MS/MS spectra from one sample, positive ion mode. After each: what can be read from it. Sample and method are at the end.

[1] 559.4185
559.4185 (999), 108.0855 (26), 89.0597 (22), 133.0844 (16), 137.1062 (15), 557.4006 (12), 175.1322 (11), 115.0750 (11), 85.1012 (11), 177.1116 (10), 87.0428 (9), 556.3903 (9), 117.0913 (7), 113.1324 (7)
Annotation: Best ion formula, uncertain: C29H60NaO8+. A better scan would help confirm this. tR 7.2 min.

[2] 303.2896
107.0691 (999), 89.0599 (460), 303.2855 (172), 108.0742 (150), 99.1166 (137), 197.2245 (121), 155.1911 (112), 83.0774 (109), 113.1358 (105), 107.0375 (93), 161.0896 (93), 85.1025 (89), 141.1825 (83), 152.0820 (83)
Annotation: Best ion formula, uncertain: C18H39O3+. A better scan would help confirm this. tR 7.2 min.

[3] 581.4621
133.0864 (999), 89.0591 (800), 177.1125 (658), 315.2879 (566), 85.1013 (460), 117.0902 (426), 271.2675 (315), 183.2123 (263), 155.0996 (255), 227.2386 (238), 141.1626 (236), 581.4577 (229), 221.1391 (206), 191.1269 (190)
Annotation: Peaks explained: 315.2879 C19H39O3+, 191.1269 C9H19O4+, 117.0902 C6H13O2+, 85.1013 C6H13+. Ion C31H65O9+, likely [M+H]+ of C31H64O9; structure open. Class: Organooxygen compounds. Estimated probability 0.80. tR 7.2 min.

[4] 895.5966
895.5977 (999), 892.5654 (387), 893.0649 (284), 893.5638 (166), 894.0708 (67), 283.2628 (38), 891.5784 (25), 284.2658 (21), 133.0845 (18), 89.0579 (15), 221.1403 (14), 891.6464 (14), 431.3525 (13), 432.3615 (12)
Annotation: Best ion formula, uncertain: C44H88NaO16+. This ion alone may not settle the call. tR 7.3 min.

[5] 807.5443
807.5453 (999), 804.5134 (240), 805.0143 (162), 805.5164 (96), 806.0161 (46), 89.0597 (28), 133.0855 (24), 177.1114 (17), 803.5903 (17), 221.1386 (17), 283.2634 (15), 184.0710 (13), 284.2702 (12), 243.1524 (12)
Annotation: Best ion formula, uncertain: C40H80NaO14+. This ion alone may not settle the call. tR 7.3 min.

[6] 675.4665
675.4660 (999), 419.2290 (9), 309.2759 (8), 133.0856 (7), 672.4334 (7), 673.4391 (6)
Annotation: Best ion formula, uncertain: C34H68NaO11+. A better scan would help confirm this. tR 7.3 min.

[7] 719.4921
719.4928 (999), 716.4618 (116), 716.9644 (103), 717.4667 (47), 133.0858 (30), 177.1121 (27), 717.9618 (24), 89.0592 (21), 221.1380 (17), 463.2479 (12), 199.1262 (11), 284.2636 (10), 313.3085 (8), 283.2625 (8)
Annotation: Fragment formulas: 221.1380 C10H21O5+, 177.1121 C8H17O4+, 133.0858 C6H13O3+, 89.0592 C4H9O2+. Best ion formula, uncertain: C36H72NaO12+. tR 7.3 min.

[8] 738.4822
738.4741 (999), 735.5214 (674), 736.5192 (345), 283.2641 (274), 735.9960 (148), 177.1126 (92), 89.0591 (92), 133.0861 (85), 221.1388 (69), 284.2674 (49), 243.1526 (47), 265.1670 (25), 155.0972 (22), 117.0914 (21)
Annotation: Fragments with one fitting formula: 133.0861 C6H13O3+, 89.0591 C4H9O2+. Formula: undetermined. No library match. tR 7.3 min.
